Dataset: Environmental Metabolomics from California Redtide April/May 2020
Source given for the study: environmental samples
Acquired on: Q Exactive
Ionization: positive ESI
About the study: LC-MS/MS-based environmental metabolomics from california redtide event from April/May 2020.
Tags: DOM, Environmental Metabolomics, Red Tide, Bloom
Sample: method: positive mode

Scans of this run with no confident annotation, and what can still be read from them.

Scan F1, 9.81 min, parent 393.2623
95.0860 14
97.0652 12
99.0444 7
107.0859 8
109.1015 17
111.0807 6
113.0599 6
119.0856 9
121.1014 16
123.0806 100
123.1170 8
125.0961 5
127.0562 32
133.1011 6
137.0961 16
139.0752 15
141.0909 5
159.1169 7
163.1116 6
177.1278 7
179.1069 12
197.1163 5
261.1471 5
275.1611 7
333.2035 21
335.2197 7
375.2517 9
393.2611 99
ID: Fragments with one fitting formula: 163.1116 C11H15O+, 159.1169 C12H15+, 141.0909 C8H13O2+, 133.1011 C10H13+, 123.1170 C9H15+, 119.0856 C9H11+, 113.0599 C6H9O2+, 111.0807 C7H11O+, 109.1015 C8H13+, 107.0859 C8H11+, 99.0444 C5H7O2+, 97.0652 C6H9O+, 95.0860 C7H11+.

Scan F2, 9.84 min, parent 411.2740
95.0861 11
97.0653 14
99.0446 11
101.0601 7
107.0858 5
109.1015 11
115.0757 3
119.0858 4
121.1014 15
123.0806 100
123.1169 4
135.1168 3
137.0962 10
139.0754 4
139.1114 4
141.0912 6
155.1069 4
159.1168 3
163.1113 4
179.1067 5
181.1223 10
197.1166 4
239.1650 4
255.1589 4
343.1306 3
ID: Ion formula probably C23H39O6+.
Annotated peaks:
  181.1223 C11H17O2+
  179.1067 C11H15O2+
  141.0912 C8H13O2+
  139.0754 C8H11O2+
  119.0858 C9H11+
  109.1015 C8H13+
  107.0858 C8H11+
  101.0601 C5H9O2+
  99.0446 C5H7O2+
  97.0653 C6H9O+
  95.0861 C7H11+

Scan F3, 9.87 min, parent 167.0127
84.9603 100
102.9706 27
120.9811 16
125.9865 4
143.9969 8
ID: Likely inorganic or metal-containing ion.

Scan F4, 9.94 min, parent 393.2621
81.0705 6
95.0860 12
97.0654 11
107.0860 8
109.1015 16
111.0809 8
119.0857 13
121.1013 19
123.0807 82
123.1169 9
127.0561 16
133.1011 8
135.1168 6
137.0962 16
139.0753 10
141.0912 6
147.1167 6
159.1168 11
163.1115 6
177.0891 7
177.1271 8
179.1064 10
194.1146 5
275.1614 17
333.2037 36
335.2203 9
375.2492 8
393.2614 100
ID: Fragments with one fitting formula: 159.1168 C12H15+, 147.1167 C11H15+, 141.0912 C8H13O2+, 135.1168 C10H15+, 133.1011 C10H13+, 123.1169 C9H15+, 119.0857 C9H11+, 111.0809 C7H11O+, 109.1015 C8H13+, 107.0860 C8H11+, 97.0654 C6H9O+, 95.0860 C7H11+.

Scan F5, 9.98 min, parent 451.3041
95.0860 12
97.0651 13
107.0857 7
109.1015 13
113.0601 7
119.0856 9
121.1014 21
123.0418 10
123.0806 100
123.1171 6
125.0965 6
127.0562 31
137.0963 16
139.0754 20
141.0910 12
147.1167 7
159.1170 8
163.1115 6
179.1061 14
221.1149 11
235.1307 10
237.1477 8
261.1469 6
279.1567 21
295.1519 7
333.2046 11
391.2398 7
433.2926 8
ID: Ion formula probably C26H43O6+.
Annotated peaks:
  179.1061 C11H15O2+
  163.1115 C11H15O+
  159.1170 C12H15+
  147.1167 C11H15+
  141.0910 C8H13O2+
  139.0754 C8H11O2+
  125.0965 C8H13O+
  123.1171 C9H15+
  119.0856 C9H11+
  113.0601 C6H9O2+
  109.1015 C8H13+
  107.0857 C8H11+
  97.0651 C6H9O+
  95.0860 C7H11+

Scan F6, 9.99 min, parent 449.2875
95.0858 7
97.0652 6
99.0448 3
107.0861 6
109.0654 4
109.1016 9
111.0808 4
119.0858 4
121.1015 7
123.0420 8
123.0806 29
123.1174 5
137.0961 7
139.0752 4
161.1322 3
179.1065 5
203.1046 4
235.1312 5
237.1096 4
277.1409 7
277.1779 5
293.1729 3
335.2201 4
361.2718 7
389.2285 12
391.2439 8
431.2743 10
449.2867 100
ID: Likely formula C24H42O6 ([M+Na]+, ion C24H42NaO6+). This ion alone may not settle the call.
Annotated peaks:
  449.2867 precursor
  361.2718 C21H38NaO3+
  335.2201 C18H32NaO4+
  293.1729 C15H26NaO4+
  277.1779 C15H26NaO3+
  277.1409 C14H22NaO4+
  237.1096 C11H18NaO4+
  235.1312 C12H20NaO3+
  203.1046 C11H16NaO2+
  179.1065 C11H15O2+
  161.1322 C12H17+
  139.0752 C8H11O2+
  123.1174 C9H15+
  123.0420 C5H8NaO2+
  119.0858 C9H11+
  111.0808 C7H11O+
  109.1016 C8H13+
  109.0654 C7H9O+
  107.0861 C8H11+
  99.0448 C5H7O2+
  97.0652 C6H9O+
  95.0858 C7H11+

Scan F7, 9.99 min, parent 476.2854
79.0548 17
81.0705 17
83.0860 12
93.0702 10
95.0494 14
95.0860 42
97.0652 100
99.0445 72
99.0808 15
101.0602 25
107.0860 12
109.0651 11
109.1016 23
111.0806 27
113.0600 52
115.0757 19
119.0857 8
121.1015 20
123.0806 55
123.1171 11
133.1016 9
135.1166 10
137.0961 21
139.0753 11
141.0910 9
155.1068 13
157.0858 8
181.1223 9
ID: Ion formula probably C23H42NO9+.
Annotated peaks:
  181.1223 C11H17O2+
  157.0858 C8H13O3+
  155.1068 C9H15O2+
  141.0910 C8H13O2+
  139.0753 C8H11O2+
  135.1166 C10H15+
  133.1016 C10H13+
  123.1171 C9H15+
  119.0857 C9H11+
  115.0757 C6H11O2+
  113.0600 C6H9O2+
  111.0806 C7H11O+
  109.1016 C8H13+
  109.0651 C7H9O+
  107.0860 C8H11+
  101.0602 C5H9O2+
  99.0808 C6H11O+
  99.0445 C5H7O2+
  97.0652 C6H9O+
  95.0860 C7H11+
  95.0494 C6H7O+
  93.0702 C7H9+
  83.0860 C6H11+
  81.0705 C6H9+
  79.0548 C6H7+

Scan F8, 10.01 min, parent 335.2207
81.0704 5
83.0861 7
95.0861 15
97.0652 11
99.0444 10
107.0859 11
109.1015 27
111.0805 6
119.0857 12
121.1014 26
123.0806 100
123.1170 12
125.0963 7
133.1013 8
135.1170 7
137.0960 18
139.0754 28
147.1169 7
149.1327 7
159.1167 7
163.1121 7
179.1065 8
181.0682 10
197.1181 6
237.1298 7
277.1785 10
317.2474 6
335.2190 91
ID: Tentative formulas, best first: C20H31O4+, score 0.80. Top candidate: [M+H]+ of C20H30O4. Assuming C20H31O4+: assigned ions: 197.1181 C11H17O3+, 179.1065 C11H15O2+, 163.1121 C11H15O+, 159.1167 C12H15+, 149.1327 C11H17+, 147.1169 C11H15+, 139.0754 C8H11O2+, 135.1170 C10H15+, 133.1013 C10H13+, 125.0963 C8H13O+, 123.1170 C9H15+, 119.0857 C9H11+, 111.0805 C7H11O+, 109.1015 C8H13+, 107.0859 C8H11+, 99.0444 C5H7O2+, 97.0652 C6H9O+, 95.0861 C7H11+, 83.0861 C6H11+, 81.0704 C6H9+. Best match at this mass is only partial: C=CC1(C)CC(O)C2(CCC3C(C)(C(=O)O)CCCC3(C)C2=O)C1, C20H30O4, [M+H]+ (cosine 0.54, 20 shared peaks).

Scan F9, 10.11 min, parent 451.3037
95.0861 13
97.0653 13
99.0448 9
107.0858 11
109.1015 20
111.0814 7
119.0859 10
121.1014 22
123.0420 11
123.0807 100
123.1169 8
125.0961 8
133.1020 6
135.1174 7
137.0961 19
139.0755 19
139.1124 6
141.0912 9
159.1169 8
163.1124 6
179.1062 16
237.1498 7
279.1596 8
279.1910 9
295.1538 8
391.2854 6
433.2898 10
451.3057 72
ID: Ion formula probably C26H43O6+.
Annotated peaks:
  451.3057 precursor
  391.2854 C24H39O4+
  295.1538 C16H23O5+
  279.1596 C16H23O4+
  237.1498 C14H21O3+
  179.1062 C11H15O2+
  163.1124 C11H15O+
  159.1169 C12H15+
  141.0912 C8H13O2+
  139.1124 C9H15O+
  139.0755 C8H11O2+
  135.1174 C10H15+
  133.1020 C10H13+
  125.0961 C8H13O+
  123.1169 C9H15+
  119.0859 C9H11+
  111.0814 C7H11O+
  109.1015 C8H13+
  107.0858 C8H11+
  99.0448 C5H7O2+
  97.0653 C6H9O+
  95.0861 C7H11+

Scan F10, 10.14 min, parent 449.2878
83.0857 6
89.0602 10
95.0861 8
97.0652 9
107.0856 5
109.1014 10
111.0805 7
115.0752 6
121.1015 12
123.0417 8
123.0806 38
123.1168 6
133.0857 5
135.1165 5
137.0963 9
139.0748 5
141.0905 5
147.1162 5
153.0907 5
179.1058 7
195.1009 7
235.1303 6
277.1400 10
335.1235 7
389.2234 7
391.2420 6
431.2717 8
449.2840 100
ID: Fragments with one fitting formula: 123.1168 C9H15+, 115.0752 C6H11O2+, 111.0805 C7H11O+, 109.1014 C8H13+, 107.0856 C8H11+, 97.0652 C6H9O+, 95.0861 C7H11+, 89.0602 C4H9O2+, 83.0857 C6H11+.

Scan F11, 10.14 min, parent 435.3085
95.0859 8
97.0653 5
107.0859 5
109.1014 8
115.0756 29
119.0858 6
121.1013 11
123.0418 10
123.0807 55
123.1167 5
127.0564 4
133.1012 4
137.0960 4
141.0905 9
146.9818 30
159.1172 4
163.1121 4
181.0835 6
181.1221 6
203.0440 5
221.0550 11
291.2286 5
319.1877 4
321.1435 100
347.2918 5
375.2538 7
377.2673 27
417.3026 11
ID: Fragments with one fitting formula: 123.1167 C9H15+, 119.0858 C9H11+, 115.0756 C6H11O2+, 109.1014 C8H13+, 107.0859 C8H11+, 97.0653 C6H9O+, 95.0859 C7H11+.

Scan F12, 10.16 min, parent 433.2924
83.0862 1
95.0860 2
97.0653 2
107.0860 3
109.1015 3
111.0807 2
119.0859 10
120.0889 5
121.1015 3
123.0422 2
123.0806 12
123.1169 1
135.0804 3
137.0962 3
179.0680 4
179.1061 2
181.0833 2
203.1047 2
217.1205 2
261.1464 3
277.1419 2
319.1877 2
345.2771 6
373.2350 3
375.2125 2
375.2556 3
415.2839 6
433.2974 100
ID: Mass differences fit H2O to 415.2839. Fragments with one fitting formula: 135.0804 C9H11O+, 123.1169 C9H15+, 119.0859 C9H11+, 111.0807 C7H11O+, 109.1015 C8H13+, 107.0860 C8H11+, 97.0653 C6H9O+, 95.0860 C7H11+, 83.0862 C6H11+. Tentative formulas, best first: C24H42NaO5+, score 0.27.

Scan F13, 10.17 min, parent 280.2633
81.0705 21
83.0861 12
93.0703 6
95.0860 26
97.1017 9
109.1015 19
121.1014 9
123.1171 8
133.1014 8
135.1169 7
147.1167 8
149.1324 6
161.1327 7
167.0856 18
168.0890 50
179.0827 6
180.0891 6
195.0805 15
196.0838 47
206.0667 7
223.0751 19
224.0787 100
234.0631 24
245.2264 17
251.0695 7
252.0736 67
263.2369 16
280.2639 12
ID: The ion is C18H34NO+. This scan alone may not settle the call. Much of the strong signal is not assigned to this ion.

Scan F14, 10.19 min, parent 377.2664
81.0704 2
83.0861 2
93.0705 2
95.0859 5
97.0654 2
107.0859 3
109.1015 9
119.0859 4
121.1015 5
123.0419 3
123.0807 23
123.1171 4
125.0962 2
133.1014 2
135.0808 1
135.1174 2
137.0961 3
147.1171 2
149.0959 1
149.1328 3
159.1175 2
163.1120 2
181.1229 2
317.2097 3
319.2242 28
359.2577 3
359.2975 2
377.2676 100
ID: Likely formula C21H38O4 ([M+Na]+, ion C21H38NaO4+). This scan alone may not settle the call.
Annotated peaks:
  377.2676 precursor
  319.2242 C18H32NaO3+
  317.2097 C18H30NaO3+
  181.1229 C11H17O2+
  163.1120 C11H15O+
  159.1175 C12H15+
  149.1328 C11H17+
  149.0959 C10H13O+
  147.1171 C11H15+
  135.1174 C10H15+
  135.0808 C9H11O+
  133.1014 C10H13+
  125.0962 C8H13O+
  123.1171 C9H15+
  123.0419 C5H8NaO2+
  119.0859 C9H11+
  109.1015 C8H13+
  107.0859 C8H11+
  97.0654 C6H9O+
  95.0859 C7H11+
  93.0705 C7H9+
  83.0861 C6H11+
  81.0704 C6H9+
Chance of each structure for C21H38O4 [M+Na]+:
  Rioprostil, CCCCC(C)(O)CC=CC1C(O)CC(=O)C1CCCCCCCO: 31%
  other: 69%

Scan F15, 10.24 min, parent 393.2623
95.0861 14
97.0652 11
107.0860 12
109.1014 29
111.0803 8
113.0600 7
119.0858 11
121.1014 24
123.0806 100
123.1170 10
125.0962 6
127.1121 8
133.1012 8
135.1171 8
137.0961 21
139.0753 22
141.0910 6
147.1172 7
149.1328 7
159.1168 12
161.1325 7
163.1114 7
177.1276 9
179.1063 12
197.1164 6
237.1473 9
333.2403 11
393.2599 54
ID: Tentative formulas, best first: C23H37O5+, score 0.86. Assuming C23H37O5+: fragments: 179.1063 C11H15O2+, 177.1276 C12H17O+, 163.1114 C11H15O+, 161.1325 C12H17+, 159.1168 C12H15+, 149.1328 C11H17+, 147.1172 C11H15+, 141.0910 C8H13O2+, 139.0753 C8H11O2+, 135.1171 C10H15+, 133.1012 C10H13+, 127.1121 C8H15O+, 125.0962 C8H13O+, 123.1170 C9H15+, 119.0858 C9H11+, 113.0600 C6H9O2+, 111.0803 C7H11O+, 109.1014 C8H13+, 107.0860 C8H11+, 97.0652 C6H9O+, 95.0861 C7H11+.

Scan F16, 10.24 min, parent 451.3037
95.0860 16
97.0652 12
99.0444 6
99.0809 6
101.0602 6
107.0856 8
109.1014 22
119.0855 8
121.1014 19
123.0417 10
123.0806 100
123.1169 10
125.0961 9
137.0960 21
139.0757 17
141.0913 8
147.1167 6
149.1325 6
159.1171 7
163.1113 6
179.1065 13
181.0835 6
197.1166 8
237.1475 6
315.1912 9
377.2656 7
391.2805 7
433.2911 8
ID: Ion formula probably C26H43O6+.
Annotated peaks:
  179.1065 C11H15O2+
  163.1113 C11H15O+
  159.1171 C12H15+
  149.1325 C11H17+
  147.1167 C11H15+
  141.0913 C8H13O2+
  139.0757 C8H11O2+
  125.0961 C8H13O+
  123.1169 C9H15+
  119.0855 C9H11+
  109.1014 C8H13+
  107.0856 C8H11+
  101.0602 C5H9O2+
  99.0809 C6H11O+
  99.0444 C5H7O2+
  97.0652 C6H9O+
  95.0860 C7H11+

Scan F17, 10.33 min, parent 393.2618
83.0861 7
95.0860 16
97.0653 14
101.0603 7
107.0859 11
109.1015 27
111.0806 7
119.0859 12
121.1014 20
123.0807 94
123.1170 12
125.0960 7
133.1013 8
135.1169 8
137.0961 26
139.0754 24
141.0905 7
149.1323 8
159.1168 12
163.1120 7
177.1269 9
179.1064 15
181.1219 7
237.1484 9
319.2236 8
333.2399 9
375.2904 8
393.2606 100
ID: Fragments with one fitting formula: 163.1120 C11H15O+, 159.1168 C12H15+, 149.1323 C11H17+, 135.1169 C10H15+, 133.1013 C10H13+, 125.0960 C8H13O+, 123.1170 C9H15+, 119.0859 C9H11+, 111.0806 C7H11O+, 109.1015 C8H13+, 107.0859 C8H11+, 101.0603 C5H9O2+, 97.0653 C6H9O+, 95.0860 C7H11+, 83.0861 C6H11+. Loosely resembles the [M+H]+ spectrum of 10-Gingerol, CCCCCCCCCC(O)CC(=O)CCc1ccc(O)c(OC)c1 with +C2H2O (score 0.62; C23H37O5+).

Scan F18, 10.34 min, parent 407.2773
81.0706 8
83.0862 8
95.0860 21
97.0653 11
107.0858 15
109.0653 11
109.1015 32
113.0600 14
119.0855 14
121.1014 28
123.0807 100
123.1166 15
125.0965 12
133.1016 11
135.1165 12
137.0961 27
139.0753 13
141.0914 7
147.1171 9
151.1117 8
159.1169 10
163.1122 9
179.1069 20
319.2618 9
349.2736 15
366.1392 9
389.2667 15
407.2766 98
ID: Ion formula probably C22H40NaO5+. This ion alone may not settle the call.
Annotated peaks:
  407.2766 precursor
  389.2667 C22H38NaO4+
  349.2736 C22H37O3+
  319.2618 C19H36NaO2+
  179.1069 C11H15O2+
  163.1122 C11H15O+
  159.1169 C12H15+
  151.1117 C10H15O+
  147.1171 C11H15+
  141.0914 C8H13O2+
  139.0753 C8H11O2+
  135.1165 C10H15+
  133.1016 C10H13+
  125.0965 C8H13O+
  123.1166 C9H15+
  119.0855 C9H11+
  113.0600 C6H9O2+
  109.1015 C8H13+
  109.0653 C7H9O+
  107.0858 C8H11+
  97.0653 C6H9O+
  95.0860 C7H11+
  83.0862 C6H11+
  81.0706 C6H9+

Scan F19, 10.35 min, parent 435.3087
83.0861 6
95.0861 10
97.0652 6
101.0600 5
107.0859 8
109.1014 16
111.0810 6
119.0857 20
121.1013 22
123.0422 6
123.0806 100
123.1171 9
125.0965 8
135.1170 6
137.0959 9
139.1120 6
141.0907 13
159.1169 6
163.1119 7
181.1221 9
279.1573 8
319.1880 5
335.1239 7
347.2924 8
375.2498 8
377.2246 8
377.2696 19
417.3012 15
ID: Fragments with one fitting formula: 163.1119 C11H15O+, 159.1169 C12H15+, 139.1120 C9H15O+, 135.1170 C10H15+, 125.0965 C8H13O+, 123.1171 C9H15+, 119.0857 C9H11+, 111.0810 C7H11O+, 109.1014 C8H13+, 107.0859 C8H11+, 101.0600 C5H9O2+, 97.0652 C6H9O+, 95.0861 C7H11+, 83.0861 C6H11+. Tentative formulas, best first: C24H44NaO5+, score 0.41.
